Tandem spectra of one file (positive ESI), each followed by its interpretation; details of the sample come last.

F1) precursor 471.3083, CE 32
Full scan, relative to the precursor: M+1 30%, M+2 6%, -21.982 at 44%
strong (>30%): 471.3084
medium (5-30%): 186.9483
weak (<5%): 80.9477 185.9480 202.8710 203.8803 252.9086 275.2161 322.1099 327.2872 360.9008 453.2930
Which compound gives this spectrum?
Tentative composition C27H44NaO5+. Another ion of the same compound would help confirm this. Retention time: 16.4 min.

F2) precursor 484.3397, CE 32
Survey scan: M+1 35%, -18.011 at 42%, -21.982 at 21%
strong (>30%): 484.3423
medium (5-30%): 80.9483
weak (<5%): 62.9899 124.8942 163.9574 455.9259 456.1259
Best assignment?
Tentative composition C23H51NO7P+. Another ion of the same compound would help confirm this. Retention time: 16.6 min.

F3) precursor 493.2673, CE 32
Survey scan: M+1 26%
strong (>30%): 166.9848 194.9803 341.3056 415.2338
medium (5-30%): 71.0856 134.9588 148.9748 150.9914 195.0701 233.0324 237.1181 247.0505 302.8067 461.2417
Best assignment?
Precursor loses CH4O to 461.2417. Small ions: 71.0856 C5H11+. Retention time: 16.7 min.

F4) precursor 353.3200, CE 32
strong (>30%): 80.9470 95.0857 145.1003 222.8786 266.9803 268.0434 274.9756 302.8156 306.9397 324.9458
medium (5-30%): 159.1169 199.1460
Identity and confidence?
Composition C26H41+; not identified further. A better scan would help confirm this. The spectrum may be mixed. Retention time: 16.9 min.

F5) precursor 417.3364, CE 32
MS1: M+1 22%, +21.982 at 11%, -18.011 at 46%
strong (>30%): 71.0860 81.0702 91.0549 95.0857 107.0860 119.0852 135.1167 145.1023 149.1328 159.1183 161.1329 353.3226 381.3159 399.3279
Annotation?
Likely formula C27H44O3 ([M+H]+, ion C27H45O3+). (p = 0.77). Retention time: 16.8 min.
Peaks:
381.3159 C27H41O+ loss of 2 H2O
161.1329 C12H17+
149.1328 C11H17+
145.1023 C11H13+
135.1167 C10H15+
119.0852 C9H11+
107.0860 C8H11+
95.0857 C7H11+
91.0549 C7H7+
81.0702 C6H9+
71.0860 C5H11+
Candidates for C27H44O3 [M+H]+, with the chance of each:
0.30 Calcitriol, C=C1C(=CC=C2CCCC3(C)C2CCC3C(C)CCCC(C)(C)O)CC(O)CC1O
0.20 Secalciferol, C=C1CCC(O)CC1=CC=C1CCCC2(C)C1CCC2C(C)CCC(O)C(C)(C)O
0.10 Tacalcitol, C=C1C(=CC=C2CCCC3(C)C2CCC3C(C)CCC(O)C(C)C)CC(O)CC1O
0.07 20S,24S-dihydroxycholecalciferol, C=C1CCC(O)CC1=CC=C1CCCC2(C)C1CCC2C(C)(O)CCC(O)C(C)C
0.05 7-keto-25-hydroxycholesterol, CC(CCCC(C)(C)O)C1CCC2C3C(=O)C=C4CC(O)CCC4(C)C3CCC12C
0.28 something else

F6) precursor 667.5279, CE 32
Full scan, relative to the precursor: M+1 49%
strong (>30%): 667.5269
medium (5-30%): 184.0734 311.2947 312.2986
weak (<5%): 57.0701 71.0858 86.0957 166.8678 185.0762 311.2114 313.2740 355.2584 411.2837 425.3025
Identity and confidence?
Likely formula C41H72O5 ([M+Na]+, ion C41H72NaO5+). A better scan would help confirm this. (p = 0.91). Retention time: 16.5 min.
Peaks:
667.5269 precursor
313.2740 C19H37O3+
311.2947 C20H39O2+
184.0734 C9H12O4+•
57.0701 C4H9+

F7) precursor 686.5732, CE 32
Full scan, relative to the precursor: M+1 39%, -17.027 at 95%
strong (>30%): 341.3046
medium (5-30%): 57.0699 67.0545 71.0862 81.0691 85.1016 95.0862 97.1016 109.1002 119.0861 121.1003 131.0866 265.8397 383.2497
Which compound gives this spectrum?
Tentative composition C43H76NO5+. Retention time: 16.8 min.
Peaks:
341.3046 C21H41O3+
131.0866 C10H11+
121.1003 C9H13+
119.0861 C9H11+
97.1016 C7H13+
95.0862 C7H11+
85.1016 C6H13+
81.0691 C6H9+
71.0862 C5H11+
67.0545 C5H7+
57.0699 C4H9+

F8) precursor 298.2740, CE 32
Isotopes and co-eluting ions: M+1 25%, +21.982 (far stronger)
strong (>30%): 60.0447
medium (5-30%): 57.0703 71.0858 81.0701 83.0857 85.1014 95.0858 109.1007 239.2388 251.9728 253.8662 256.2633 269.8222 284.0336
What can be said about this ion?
Likely formula C18H35NO2 ([M+H]+, ion C18H36NO2+). (p = 0.73). Retention time: 16.4 min.
Peaks:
256.2633 C16H34NO+ loss of C2H2O
109.1007 C8H13+
95.0858 C7H11+
85.1014 C6H13+
83.0857 C6H11+
81.0701 C6H9+
71.0858 C5H11+
60.0447 C2H6NO+
57.0703 C4H9+
Candidates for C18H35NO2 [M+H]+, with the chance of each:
0.10 N-acetylhexadecanamide, CCCCCCCCCCCCCCCC(=O)NC(C)=O
0.90 something else

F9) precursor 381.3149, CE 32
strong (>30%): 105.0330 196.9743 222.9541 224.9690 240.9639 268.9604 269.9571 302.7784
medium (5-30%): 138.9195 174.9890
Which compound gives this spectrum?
Tentative composition C27H41O+. Possibly formed in the source. The spectrum may be mixed. Retention time: 16.9 min.

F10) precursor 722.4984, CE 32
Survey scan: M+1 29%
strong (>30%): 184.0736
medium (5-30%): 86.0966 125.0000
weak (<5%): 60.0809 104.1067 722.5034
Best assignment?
A weak lead: PC 29:1;O2, C37H72NO10P, [M+H]+. (p = 0.52). Retention time: 16.7 min.
Peaks:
722.5034 precursor
184.0736 C5H15NO4P+
125.0000 C2H6O4P+
86.0966 C5H12N+

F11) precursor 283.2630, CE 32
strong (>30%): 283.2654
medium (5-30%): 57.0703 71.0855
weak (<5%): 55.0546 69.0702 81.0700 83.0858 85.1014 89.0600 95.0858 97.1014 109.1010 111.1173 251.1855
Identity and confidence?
Small ions: 111.1173 C8H15+, 109.1010 C8H13+, 97.1014 C7H13+, 95.0858 C7H11+, 89.0600 C4H9O2+, 85.1014 C6H13+, 83.0858 C6H11+, 81.0700 C6H9+, 71.0855 C5H11+, 69.0702 C5H9+, 57.0703 C4H9+, 55.0546 C4H7+. Commonly read as 89.0600 (polyethylene glycol unit), though other structures fit. The spectrum may be mixed. Retention time: 16.5 min.

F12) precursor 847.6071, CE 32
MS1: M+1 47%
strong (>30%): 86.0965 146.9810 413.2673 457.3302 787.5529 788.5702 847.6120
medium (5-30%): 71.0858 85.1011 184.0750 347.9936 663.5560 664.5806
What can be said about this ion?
Small ions: 86.0965 C5H12N+, 85.1011 C6H13+, 71.0858 C5H11+. Retention time: 16.9 min.

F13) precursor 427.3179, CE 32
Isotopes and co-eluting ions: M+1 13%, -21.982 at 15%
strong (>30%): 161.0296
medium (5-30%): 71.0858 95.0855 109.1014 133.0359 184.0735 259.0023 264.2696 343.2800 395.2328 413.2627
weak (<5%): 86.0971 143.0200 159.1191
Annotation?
Small ions: 109.1014 C8H13+, 95.0855 C7H11+, 71.0858 C5H11+. Retention time: 16.7 min.

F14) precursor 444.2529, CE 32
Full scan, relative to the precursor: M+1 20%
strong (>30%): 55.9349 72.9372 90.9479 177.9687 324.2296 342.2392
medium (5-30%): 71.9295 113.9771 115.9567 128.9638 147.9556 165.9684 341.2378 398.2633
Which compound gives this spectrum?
Candidate ion formulas, none certain: C21H38N3O5S+ (score 0.15, explains 61%). Retention time: 16.7 min.

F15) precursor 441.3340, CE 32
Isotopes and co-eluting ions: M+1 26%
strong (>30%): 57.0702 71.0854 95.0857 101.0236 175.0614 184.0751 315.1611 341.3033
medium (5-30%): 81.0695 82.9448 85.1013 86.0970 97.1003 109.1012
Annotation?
Small ions: 109.1012 C8H13+, 101.0236 C4H5O3+, 95.0857 C7H11+, 86.0970 C5H12N+, 85.1013 C6H13+, 81.0695 C6H9+, 71.0854 C5H11+, 57.0702 C4H9+. Retention time: 16.6 min.

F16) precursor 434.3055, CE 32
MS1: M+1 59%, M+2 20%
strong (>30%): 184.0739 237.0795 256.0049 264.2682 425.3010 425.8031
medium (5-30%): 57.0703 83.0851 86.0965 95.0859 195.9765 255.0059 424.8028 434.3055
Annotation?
Small ions: 95.0859 C7H11+, 86.0965 C5H12N+, 83.0851 C6H11+, 57.0703 C4H9+. Retention time: 16.5 min.

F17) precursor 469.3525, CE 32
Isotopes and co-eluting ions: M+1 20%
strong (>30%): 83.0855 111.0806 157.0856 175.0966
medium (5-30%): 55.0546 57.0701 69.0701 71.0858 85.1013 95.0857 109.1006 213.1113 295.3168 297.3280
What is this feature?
Candidate ion formulas, none certain: C27H49O6+ (score 0.64, explains 64%). The first would be C27H48O6 as [M+H]+. Under C27H49O6+: assigned ions: 175.0966 C8H15O4+, 157.0856 C8H13O3+, 111.0806 C7H11O+, 109.1006 C8H13+, 95.0857 C7H11+, 85.1013 C6H13+, 83.0855 C6H11+, 71.0858 C5H11+, 69.0701 C5H9+, 57.0701 C4H9+, 55.0546 C4H7+. Retention time: 16.5 min.

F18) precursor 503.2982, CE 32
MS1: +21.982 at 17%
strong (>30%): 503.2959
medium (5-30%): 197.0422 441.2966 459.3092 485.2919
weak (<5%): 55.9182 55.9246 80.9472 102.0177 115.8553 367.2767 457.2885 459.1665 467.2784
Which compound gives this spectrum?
Precursor loses 2 H2O to 467.2784, CO2 to 459.3092. Retention time: 16.4 min.

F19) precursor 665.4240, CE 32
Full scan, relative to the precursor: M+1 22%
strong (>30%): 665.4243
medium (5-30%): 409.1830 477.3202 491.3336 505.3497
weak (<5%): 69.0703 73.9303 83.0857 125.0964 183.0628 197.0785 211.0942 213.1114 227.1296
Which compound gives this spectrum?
Tentative composition C35H62NaO10+. Retention time: 16.7 min.
Peaks:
665.4243 precursor
505.3497 C28H50NaO6+
491.3336 C27H48NaO6+
409.1830 C19H30NaO8+
213.1114 C11H17O4+
211.0942 C9H16NaO4+
197.0785 C8H14NaO4+
183.0628 C7H12NaO4+
125.0964 C8H13O+
83.0857 C6H11+
69.0703 C5H9+

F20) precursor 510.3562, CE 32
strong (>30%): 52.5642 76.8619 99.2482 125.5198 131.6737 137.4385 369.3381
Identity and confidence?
Tentative composition C25H53NO7P+. A better scan would help confirm this. Retention time: 16.8 min.

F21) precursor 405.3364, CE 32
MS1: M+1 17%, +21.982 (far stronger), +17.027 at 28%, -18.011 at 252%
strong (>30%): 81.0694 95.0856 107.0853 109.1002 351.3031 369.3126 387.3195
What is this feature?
Tentative composition C26H45O3+. Retention time: 16.9 min.

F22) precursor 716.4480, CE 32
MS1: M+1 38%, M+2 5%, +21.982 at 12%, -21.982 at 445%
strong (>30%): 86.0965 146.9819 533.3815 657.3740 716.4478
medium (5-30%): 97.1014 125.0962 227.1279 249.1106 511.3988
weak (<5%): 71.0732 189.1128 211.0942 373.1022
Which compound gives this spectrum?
Likely formula C35H68NO10P ([M+Na]+, ion C35H68NNaO10P+). Class: Glycerophospholipids. (p = 0.99). Retention time: 16.5 min.
Peaks:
716.4478 precursor
657.3740 C32H59NaO10P+ loss of C3H9N
533.3815 C30H54NaO6+
249.1106 C12H18NaO4+
227.1279 C12H19O4+
146.9819 C2H5NaO4P+
125.0962 C8H13O+
97.1014 C7H13+
86.0965 C5H12N+

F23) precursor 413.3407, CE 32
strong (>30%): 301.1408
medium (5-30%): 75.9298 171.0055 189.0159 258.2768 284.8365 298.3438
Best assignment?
Tentative composition C26H46NaO2+. Another ion of the same compound would help confirm this. The spectrum may be mixed. Retention time: 16.9 min.

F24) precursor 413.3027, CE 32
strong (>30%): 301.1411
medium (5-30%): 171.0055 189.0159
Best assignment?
Tentative composition C25H42NaO3+. Another ion of the same compound would help confirm this. The spectrum may be mixed. Retention time: 16.8 min.

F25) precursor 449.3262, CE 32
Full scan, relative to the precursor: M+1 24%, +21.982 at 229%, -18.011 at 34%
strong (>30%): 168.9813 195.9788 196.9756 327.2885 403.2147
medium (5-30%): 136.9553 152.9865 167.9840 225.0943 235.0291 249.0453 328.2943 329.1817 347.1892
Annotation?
Tentative composition C27H45O5+. Some main peaks are unassigned, so the spectrum may be mixed. Retention time: 16.5 min.

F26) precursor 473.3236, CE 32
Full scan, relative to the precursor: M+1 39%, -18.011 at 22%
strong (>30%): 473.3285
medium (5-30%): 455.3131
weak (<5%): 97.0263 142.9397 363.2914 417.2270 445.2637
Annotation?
Precursor loses H2O to 455.3131. Candidate ion formulas, none certain: C27H46NaO5+ (score 0.19, explains 55%). Retention time: 16.6 min.

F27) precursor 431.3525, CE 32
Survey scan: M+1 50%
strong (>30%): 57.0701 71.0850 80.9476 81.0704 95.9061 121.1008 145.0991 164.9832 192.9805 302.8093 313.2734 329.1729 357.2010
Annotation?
Tentative composition C28H47O3+. Another ion of the same compound would help confirm this. Retention time: 16.7 min.

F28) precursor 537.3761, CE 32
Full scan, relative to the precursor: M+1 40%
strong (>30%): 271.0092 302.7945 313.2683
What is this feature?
Tentative composition C27H55NO7P+. What was isolated is the M+1 isotope of that ion. Retention time: 16.7 min.

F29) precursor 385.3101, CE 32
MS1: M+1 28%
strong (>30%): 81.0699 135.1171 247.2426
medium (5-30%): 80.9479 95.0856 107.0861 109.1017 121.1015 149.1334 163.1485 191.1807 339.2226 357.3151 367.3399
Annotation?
Tentative composition C26H41O2+. (p = 0.83). Retention time: 16.6 min.
Peaks:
357.3151 C25H41O+ loss of CO
247.2426 C18H31+
163.1485 C12H19+
149.1334 C11H17+
135.1171 C10H15+
121.1015 C9H13+
109.1017 C8H13+
107.0861 C8H11+
95.0856 C7H11+
81.0699 C6H9+

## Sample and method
MS platform: Thermo Q Exactive HF-X Orbitrap
Run details: run type: pooled QC; chromatography: Reversed phase; Acquity UPLC HSS T3 C18 (100 x 2.1mm, 1.8um); material: Seminal plasma
Study: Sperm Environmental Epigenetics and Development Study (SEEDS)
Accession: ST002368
